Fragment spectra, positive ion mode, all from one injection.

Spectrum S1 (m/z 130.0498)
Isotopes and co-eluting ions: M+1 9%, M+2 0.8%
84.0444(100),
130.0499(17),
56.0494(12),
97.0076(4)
C5H8NO3+; most likely C5H7NO3 as [M+H]+. No structure assigned. Retention time: 2.2 min. Energy setting: 35.
Fragment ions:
  56.0494 = C3H6N+
  84.0444 = C4H6NO+
  130.0499 = C5H8NO3+ precursor
Ranked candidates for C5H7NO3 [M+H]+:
  Pyroglutamic acid, O=C1CCC(C(=O)O)N1: 32%
  3-methyl-4-oxoazetidine-2-carboxylic acid, CC1C(=O)NC1C(=O)O: 8%
  4-Oxoproline, O=C1CNC(C(=O)O)C1: 8%
  1-pyrroline-3-hydroxy-5-carboxylic acid, O=C(O)C1CC(O)C=N1: 3%
  not listed: 49%

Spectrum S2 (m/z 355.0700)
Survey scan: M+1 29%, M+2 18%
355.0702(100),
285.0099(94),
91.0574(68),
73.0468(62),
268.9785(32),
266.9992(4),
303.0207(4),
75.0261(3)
Reads as siloxane background ion. Retention time: 2.3 min. Energy setting: 35.

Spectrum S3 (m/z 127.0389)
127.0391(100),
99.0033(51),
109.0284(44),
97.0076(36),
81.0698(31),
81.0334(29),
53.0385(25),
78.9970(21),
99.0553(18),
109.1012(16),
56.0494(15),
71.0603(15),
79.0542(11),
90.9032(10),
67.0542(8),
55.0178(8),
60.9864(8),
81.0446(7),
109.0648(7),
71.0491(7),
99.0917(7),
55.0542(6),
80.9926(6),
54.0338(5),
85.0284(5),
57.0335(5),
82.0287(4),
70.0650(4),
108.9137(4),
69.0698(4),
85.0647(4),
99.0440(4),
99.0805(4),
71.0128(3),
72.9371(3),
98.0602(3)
Best ion formula, uncertain: C6H7O3+. The spectrum may be mixed. Retention time: 2.3 min. Energy setting: 35.

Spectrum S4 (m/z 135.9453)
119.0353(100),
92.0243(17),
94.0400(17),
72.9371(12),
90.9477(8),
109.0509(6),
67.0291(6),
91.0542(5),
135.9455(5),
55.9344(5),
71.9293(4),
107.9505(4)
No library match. No confident formula. The spectrum may be mixed. Retention time: 2.3 min. Energy setting: 35.

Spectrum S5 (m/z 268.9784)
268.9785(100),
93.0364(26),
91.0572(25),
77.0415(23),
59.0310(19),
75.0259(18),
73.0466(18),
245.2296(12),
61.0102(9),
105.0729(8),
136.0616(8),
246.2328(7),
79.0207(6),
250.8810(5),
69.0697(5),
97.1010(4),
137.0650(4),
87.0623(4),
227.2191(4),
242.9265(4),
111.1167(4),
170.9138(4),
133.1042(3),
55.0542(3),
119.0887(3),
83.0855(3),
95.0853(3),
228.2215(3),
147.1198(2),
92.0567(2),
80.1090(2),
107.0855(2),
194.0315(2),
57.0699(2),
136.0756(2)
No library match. No confident formula. Fragments with one fitting formula: 57.0699 C4H9+, 55.0542 C4H7+. The spectrum may be mixed. Retention time: 2.4 min. Energy setting: 35.

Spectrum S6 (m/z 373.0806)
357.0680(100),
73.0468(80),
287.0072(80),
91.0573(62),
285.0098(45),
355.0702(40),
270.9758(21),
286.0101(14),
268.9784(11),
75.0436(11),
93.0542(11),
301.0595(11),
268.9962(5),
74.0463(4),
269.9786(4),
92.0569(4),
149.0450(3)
Reads as siloxane background ion. The spectrum may be mixed. Retention time: 2.4 min. Energy setting: 35.

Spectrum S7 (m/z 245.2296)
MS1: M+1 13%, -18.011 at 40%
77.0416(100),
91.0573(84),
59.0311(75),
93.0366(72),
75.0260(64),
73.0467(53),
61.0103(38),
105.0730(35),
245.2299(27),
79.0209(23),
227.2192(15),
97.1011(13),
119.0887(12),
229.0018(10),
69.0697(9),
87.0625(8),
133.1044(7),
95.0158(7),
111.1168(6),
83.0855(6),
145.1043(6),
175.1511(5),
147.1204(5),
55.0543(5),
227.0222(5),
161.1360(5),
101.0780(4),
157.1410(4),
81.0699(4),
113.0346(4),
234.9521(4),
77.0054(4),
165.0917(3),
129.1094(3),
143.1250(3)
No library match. No confident formula. Neutral losses: H2O to 227.2192. Retention time: 2.5 min. Energy setting: 35.

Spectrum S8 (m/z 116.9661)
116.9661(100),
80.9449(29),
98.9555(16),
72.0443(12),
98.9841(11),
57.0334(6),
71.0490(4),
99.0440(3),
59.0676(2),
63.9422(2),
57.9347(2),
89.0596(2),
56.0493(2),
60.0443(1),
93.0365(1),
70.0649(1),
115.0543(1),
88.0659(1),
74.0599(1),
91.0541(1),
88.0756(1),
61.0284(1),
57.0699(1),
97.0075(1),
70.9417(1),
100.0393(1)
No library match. No confident formula. Neutral losses: H2O to 98.9555, 2 H2O to 80.9449. Retention time: 2.5 min. Energy setting: 35.

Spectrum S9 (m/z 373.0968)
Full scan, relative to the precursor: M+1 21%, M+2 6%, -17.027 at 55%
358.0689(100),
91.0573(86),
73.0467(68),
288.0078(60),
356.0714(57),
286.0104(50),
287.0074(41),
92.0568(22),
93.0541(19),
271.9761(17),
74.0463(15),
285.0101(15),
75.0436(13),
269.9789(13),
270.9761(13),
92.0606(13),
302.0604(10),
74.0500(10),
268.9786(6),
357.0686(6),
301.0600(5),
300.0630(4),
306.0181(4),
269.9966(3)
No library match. No confident formula. Fragments with one fitting formula: 93.0541 C3H9O3+, 75.0436 C3H7O2+. Retention time: 2.5 min. Energy setting: 35.

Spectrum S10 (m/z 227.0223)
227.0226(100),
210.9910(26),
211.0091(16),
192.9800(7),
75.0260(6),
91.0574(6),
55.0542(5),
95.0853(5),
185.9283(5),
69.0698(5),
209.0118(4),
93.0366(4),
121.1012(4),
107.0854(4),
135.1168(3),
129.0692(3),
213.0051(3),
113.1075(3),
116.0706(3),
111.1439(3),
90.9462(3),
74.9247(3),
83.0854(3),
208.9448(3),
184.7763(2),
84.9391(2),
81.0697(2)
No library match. No confident formula. Neutral losses: H2O to 209.0118. Fragments with one fitting formula: 69.0698 C5H9+, 55.0542 C4H7+. Retention time: 2.5 min. Energy setting: 35.

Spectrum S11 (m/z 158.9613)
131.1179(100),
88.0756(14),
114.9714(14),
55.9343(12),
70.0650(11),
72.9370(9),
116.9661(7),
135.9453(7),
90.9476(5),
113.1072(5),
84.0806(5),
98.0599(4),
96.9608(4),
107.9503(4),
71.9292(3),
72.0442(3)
Reads as iron adduct ion (FeC3H5NO3+). The spectrum may be mixed. Retention time: 2.5 min. Energy setting: 35.

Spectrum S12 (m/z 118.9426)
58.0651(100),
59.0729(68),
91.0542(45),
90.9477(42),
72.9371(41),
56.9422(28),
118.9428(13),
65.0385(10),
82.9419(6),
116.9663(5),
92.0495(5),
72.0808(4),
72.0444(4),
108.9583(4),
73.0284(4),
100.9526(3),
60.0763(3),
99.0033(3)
Reads as iron adduct ion (FeCH3O3+). Retention time: 2.6 min. Energy setting: 35.

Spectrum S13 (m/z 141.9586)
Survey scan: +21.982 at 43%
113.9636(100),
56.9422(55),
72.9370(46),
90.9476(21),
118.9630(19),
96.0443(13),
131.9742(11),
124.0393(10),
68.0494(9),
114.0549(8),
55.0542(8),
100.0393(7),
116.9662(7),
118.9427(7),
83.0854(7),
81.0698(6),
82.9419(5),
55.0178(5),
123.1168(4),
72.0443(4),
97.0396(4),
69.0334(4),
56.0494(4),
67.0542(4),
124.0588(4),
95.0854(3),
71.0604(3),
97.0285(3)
Reads as iron adduct ion (FeC3H4NO2+). Retention time: 2.6 min. Energy setting: 35.

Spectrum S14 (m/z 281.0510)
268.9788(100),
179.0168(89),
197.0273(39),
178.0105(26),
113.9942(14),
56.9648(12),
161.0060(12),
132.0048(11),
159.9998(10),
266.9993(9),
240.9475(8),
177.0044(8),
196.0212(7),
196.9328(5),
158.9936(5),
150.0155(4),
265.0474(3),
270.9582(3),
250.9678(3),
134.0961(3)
Reads as siloxane background ion. This scan alone may not settle the call. Retention time: 2.6 min. Energy setting: 35.

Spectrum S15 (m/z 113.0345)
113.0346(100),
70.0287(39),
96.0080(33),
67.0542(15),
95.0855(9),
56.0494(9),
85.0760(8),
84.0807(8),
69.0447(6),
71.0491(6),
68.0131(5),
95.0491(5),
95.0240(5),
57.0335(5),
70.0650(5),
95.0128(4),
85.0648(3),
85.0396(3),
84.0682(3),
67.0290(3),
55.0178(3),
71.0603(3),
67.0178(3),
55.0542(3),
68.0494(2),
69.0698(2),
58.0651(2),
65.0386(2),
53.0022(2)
Tentatively Uracil, O=c1cc[nH]c(=O)[nH]1 (C4H4N2O2, [M+H]+). Class: Diazines. The spectrum may be mixed. Retention time: 2.6 min. Energy setting: 35.
Fragment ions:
  53.0022 = C3HO+
  55.0178 = C3H3O+
  57.0335 = C3H5O+
  67.0290 = C3H3N2+
  68.0131 = C3H2NO+
  69.0447 = C3H5N2+
  70.0287 = C3H4NO+
  85.0396 = C3H5N2O+
  95.0240 = C4H3N2O+
  96.0080 = C4H2NO2+
  113.0346 = C4H5N2O2+ precursor
Ranked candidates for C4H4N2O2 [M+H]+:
  Uracil, O=c1cc[nH]c(=O)[nH]1: 65%
  not listed: 35%

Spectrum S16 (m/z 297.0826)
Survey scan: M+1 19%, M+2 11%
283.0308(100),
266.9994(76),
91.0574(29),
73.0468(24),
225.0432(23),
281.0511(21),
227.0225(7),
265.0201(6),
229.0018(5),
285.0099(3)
Reads as siloxane background ion. Retention time: 2.6 min. Energy setting: 35.

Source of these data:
Organism: Homo sapiens
Acquired on: Thermo Orbitrap Fusion Lumos Tribrid
Method: reversed-phase positive mode
Material: pre-infusion CD19 CAR-T cells
Clinical group: leukemia
Sample: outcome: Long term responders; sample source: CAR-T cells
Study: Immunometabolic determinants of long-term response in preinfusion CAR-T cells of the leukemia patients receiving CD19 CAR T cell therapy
